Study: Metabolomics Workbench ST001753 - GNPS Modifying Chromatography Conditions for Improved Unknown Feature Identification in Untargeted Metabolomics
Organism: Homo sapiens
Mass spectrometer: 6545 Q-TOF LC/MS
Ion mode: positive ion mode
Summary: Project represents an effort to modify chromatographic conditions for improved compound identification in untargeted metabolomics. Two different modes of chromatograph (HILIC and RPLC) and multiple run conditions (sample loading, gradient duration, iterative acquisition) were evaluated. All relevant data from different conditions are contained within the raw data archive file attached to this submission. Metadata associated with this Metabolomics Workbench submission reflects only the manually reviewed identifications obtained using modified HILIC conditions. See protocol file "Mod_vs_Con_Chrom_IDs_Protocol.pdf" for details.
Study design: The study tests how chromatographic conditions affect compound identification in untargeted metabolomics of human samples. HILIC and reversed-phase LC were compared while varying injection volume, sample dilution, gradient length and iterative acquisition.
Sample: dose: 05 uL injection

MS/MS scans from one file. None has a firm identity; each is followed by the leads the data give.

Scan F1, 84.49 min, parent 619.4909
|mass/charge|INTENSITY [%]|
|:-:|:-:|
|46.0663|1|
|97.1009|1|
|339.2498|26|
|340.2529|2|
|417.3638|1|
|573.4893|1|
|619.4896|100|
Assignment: Tentative composition C36H68NaO6+. Estimated probability 0.87.
Annotated peaks: 619.4896 precursor; 339.2498 C18H36NaO4+

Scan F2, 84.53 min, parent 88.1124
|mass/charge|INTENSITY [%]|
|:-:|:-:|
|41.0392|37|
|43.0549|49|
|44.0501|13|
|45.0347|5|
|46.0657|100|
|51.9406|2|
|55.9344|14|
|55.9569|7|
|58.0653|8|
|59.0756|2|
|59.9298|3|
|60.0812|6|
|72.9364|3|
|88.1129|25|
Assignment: Ion C5H14N+, likely [M+H]+ of C5H13N; structure open. Likely class: Organonitrogen compounds. Estimated probability 0.89.
Annotated peaks: 88.1129 precursor; 60.0812 C3H10N+; 58.0653 C3H8N+; 46.0657 C2H8N+; 44.0501 C2H6N+; 43.0549 C3H7+; 41.0392 C3H5+
Chance of each structure for C5H13N [M+H]+: N-ethylpropan-1-amine, CCCNCC 0.16; N,N-dimethylpropan-1-amine, CCCN(C)C 0.08; N-ethylpropan-2-amine, CCNC(C)C 0.04; methanidyl-methyl-propan-2-ylazanium, [CH2-][NH+](C)C(C)C 0.03; none of these 0.69

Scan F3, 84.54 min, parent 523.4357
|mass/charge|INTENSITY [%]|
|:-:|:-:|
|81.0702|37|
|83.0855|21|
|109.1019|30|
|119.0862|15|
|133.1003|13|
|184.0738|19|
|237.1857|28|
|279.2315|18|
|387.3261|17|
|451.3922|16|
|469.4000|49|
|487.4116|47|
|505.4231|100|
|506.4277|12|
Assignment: Tentative composition C32H59O5+. Estimated probability 0.79.
Annotated peaks: 451.3922 C32H51O+; 279.2315 C18H31O2+; 237.1857 C15H25O2+; 184.0738 C9H12O4+•; 133.1003 C10H13+; 119.0862 C9H11+; 109.1019 C8H13+; 83.0855 C6H11+; 81.0702 C6H9+

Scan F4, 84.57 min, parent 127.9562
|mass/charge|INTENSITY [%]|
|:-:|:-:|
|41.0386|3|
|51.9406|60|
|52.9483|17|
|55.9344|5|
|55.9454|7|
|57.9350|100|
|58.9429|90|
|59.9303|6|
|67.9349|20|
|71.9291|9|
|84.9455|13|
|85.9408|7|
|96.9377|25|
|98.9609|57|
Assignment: Likely inorganic or metal-containing ion. Estimated probability 0.80.

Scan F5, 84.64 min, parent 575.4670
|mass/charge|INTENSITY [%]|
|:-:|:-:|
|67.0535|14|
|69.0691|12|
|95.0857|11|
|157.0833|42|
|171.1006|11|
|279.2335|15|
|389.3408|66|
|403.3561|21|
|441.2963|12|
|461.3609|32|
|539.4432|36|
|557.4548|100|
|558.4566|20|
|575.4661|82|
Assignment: Tentative composition C36H63O5+. Estimated probability 0.85.
Annotated peaks: 575.4661 precursor; 557.4548 C36H61O4+; 461.3609 C29H49O4+; 403.3561 C27H47O2+; 389.3408 C26H45O2+; 171.1006 C9H15O3+; 95.0857 C7H11+; 69.0691 C5H9+; 67.0535 C5H7+

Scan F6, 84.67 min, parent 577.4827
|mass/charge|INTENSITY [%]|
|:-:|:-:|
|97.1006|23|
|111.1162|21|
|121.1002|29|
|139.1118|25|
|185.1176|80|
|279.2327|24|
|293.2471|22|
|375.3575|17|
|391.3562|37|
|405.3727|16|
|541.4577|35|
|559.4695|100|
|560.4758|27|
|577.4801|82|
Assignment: Tentative composition C36H65O5+. Estimated probability 0.71.
Annotated peaks: 577.4801 precursor; 405.3727 C27H49O2+; 391.3562 C26H47O2+; 293.2471 C19H33O2+; 279.2327 C18H31O2+; 185.1176 C10H17O3+; 139.1118 C9H15O+; 121.1002 C9H13+; 111.1162 C8H15+; 97.1006 C7H13+

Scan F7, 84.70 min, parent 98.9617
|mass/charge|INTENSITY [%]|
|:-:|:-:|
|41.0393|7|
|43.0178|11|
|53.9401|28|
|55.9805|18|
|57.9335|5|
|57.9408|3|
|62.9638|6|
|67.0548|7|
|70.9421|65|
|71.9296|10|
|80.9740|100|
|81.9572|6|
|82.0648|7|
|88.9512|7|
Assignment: Likely inorganic or metal-containing ion. Estimated probability 0.80.

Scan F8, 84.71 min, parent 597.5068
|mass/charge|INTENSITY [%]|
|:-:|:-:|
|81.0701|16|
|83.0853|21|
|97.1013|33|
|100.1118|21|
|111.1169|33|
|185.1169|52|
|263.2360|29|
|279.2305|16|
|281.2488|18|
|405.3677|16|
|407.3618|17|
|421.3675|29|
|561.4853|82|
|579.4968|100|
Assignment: Mass differences fit H2O to 579.4968, 2 H2O to 561.4853. Fragments with one fitting formula: 111.1169 C8H15+, 100.1118 C6H14N+, 97.1013 C7H13+, 83.0853 C6H11+, 81.0701 C6H9+.

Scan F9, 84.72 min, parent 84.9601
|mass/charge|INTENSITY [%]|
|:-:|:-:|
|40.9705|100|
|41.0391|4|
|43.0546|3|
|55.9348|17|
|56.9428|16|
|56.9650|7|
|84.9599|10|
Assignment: Likely inorganic or metal-containing ion. Estimated probability 0.80.

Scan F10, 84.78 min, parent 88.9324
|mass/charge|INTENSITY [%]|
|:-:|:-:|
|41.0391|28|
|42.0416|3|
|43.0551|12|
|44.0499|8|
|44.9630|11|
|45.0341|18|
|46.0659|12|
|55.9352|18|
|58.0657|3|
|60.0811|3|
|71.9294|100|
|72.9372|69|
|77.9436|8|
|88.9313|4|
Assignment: Probably not a sample metabolite as such: iron adduct ion, FeHO2+. Estimated probability 0.97.

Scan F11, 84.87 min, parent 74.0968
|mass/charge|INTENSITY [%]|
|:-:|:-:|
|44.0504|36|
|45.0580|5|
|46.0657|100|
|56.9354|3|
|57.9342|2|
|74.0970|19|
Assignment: The ion is C4H12N+. May be an in-source fragment. Estimated probability 0.98.
Annotated peaks: 74.0970 precursor; 46.0657 C2H8N+; 44.0504 C2H6N+

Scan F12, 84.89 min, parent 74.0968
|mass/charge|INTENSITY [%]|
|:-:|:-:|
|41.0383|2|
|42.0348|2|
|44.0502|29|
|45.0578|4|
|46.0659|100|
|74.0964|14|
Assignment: The ion is C4H12N+. May be an in-source fragment. Estimated probability 0.98.
Annotated peaks: 74.0964 precursor; 46.0659 C2H8N+; 44.0502 C2H6N+

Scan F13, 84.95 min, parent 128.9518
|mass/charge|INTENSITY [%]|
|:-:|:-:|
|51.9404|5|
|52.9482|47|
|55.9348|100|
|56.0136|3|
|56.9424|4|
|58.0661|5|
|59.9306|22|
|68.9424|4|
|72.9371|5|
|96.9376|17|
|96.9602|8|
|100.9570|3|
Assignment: Likely inorganic or metal-containing ion. Estimated probability 0.80.

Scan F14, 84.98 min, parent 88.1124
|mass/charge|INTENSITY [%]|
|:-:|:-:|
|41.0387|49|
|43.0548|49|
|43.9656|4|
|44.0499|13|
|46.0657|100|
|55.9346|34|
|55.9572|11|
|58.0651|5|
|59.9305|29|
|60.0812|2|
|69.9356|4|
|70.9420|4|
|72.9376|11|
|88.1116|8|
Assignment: Tentative composition C5H14N+. The call may need more than this one scan. Estimated probability 0.65.
Annotated peaks: 88.1116 precursor; 58.0651 C3H8N+; 46.0657 C2H8N+; 44.0499 C2H6N+; 43.0548 C3H7+; 41.0387 C3H5+
Chance of each structure for C5H13N [M+H]+: N-ethylpropan-1-amine, CCCNCC 0.09; N,N-dimethylpropan-1-amine, CCCN(C)C 0.04; none of these 0.87

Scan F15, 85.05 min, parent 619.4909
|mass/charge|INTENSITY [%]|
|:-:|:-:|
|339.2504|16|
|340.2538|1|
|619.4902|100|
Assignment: Tentative composition C36H68NaO6+. Estimated probability 0.57.
Annotated peaks: 619.4902 precursor; 339.2504 C18H36NaO4+

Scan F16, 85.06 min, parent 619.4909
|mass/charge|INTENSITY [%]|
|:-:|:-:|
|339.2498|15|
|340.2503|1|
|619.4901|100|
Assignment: Tentative composition C36H68NaO6+. Estimated probability 0.61.
Annotated peaks: 619.4901 precursor; 339.2498 C18H36NaO4+

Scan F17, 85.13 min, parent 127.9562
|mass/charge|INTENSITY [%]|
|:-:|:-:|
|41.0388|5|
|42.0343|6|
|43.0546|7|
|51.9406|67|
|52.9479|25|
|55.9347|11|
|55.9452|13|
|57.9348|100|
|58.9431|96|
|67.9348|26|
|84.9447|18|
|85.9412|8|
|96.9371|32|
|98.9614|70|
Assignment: Likely inorganic or metal-containing ion. Estimated probability 0.80.

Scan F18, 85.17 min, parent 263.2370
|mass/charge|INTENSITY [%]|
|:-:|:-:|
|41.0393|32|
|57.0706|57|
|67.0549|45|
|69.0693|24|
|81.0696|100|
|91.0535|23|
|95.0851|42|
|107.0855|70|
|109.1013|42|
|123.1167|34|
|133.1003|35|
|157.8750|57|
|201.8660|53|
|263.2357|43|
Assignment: Ion C18H31O+, likely [M+H]+ of C18H30O; structure open. Estimated probability 0.84.
Annotated peaks: 263.2357 precursor; 133.1003 C10H13+; 123.1167 C9H15+; 109.1013 C8H13+; 107.0855 C8H11+; 95.0851 C7H11+; 91.0535 C7H7+; 81.0696 C6H9+; 69.0693 C5H9+; 67.0549 C5H7+; 57.0706 C4H9+; 41.0393 C3H5+
Chance of each structure for C18H30O [M+H]+: 2,4,6-Tri-tert-butylphenol, CC(C)(C)c1cc(C(C)(C)C)c(O)c(C(C)(C)C)c1 0.20; CC12CCCC(O)(C1)C1CC3(CCCCC3)C1CC2 0.06; CC1(C)CCCC2(C)C3CCC(CO)=CC3CCC12 0.03; none of these 0.71

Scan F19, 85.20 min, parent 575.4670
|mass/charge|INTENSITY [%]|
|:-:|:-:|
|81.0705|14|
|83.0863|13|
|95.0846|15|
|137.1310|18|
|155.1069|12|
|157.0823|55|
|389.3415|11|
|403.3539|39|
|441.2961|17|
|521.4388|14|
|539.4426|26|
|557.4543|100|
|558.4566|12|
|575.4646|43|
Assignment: Tentative composition C36H63O5+. The call may need more than this one scan.

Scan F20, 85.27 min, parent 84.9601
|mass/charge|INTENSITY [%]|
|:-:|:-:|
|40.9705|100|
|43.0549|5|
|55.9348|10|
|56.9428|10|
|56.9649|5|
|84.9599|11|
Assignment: Likely inorganic or metal-containing ion. Estimated probability 0.80.

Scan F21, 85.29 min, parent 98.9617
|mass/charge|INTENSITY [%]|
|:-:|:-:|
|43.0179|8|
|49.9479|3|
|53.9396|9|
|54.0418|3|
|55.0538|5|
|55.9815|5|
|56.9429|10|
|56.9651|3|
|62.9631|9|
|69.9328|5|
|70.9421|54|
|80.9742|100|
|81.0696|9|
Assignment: Likely inorganic or metal-containing ion. Estimated probability 0.80.

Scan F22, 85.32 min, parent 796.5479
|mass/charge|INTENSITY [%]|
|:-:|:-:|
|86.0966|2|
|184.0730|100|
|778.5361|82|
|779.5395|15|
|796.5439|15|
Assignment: Likely the lipid PC 36:5;O (C44H78NO9P, [M+H]+). Estimated probability 0.89.
Annotated peaks: 796.5439 precursor; 778.5361 C44H77NO8P+; 184.0730 C5H15NO4P+

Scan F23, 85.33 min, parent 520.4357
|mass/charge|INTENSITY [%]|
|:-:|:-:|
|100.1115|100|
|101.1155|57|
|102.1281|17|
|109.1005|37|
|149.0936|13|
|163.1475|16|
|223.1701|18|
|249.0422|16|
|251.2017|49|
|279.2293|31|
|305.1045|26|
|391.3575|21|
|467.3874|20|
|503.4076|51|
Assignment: Tentative composition C32H58NO4+.

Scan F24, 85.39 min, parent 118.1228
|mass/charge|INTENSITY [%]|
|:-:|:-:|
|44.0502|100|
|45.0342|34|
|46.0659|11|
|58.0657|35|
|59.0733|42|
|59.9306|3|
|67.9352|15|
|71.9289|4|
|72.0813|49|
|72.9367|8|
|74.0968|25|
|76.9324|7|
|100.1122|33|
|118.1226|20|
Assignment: [M+H]+ of C6H15NO, probably N,N-Diethylethanolamine, CCN(CC)CCO. Likely class: Organonitrogen compounds. Estimated probability 0.78.
Annotated peaks: 118.1226 precursor; 100.1122 C6H14N+; 74.0968 C4H12N+; 72.0813 C4H10N+; 58.0657 C3H8N+; 46.0659 C2H8N+; 45.0342 C2H5O+; 44.0502 C2H6N+
Chance of each structure for C6H15NO [M+H]+: N,N-Diethylethanolamine, CCN(CC)CCO 0.78; none of these 0.22

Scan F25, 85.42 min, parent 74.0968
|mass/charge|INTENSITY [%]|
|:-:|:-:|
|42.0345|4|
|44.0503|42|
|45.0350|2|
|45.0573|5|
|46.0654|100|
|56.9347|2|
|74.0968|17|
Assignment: The ion is C4H12N+. May be an in-source fragment. Estimated probability 0.98.
Annotated peaks: 74.0968 precursor; 46.0654 C2H8N+; 44.0503 C2H6N+

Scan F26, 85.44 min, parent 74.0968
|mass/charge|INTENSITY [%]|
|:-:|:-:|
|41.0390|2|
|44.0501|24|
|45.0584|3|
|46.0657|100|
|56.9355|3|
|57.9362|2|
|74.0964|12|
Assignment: The ion is C4H12N+. May be an in-source fragment. Estimated probability 0.98.
Annotated peaks: 74.0964 precursor; 46.0657 C2H8N+; 44.0501 C2H6N+

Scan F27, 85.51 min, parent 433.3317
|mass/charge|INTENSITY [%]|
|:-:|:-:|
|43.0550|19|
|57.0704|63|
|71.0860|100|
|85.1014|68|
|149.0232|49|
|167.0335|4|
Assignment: Ion C27H45O4+, likely [M+H]+ of C27H44O4; structure open. Likely class: Benzene and substituted derivatives. Estimated probability 0.92.
Annotated peaks: 149.0232 C8H5O3+; 85.1014 C6H13+; 71.0860 C5H11+; 57.0704 C4H9+; 43.0550 C3H7+
Chance of each structure for C27H44O4 [M+H]+: CC(C)CCCCCCCOC(=O)c1ccccc1C(=O)OCCCCCCC(C)C 0.14; 2-O-decyl 1-O-nonyl benzene-1,2-dicarboxylate, CCCCCCCCCCOC(=O)c1ccccc1C(=O)OCCCCCCCCC 0.09; none of these 0.77

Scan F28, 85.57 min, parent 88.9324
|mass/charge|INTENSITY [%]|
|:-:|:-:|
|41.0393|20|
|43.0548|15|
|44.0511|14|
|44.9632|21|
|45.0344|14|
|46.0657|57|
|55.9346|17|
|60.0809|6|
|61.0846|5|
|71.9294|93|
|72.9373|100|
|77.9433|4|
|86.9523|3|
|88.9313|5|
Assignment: Probably not a sample metabolite as such: iron adduct ion, FeHO2+. Estimated probability 0.97.

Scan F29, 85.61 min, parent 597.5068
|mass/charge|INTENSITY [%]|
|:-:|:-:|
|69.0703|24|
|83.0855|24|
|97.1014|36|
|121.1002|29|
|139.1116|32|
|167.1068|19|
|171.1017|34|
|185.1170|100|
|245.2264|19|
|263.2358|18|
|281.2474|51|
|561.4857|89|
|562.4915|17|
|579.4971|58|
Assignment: Mass differences fit 2 H2O to 561.4857. Fragments with one fitting formula: 171.1017 C9H15O3+, 167.1068 C10H15O2+, 139.1116 C9H15O+, 97.1014 C7H13+, 83.0855 C6H11+, 69.0703 C5H9+. Formula candidates: C34H70NaO6+ (score 0.23, explains 80%).
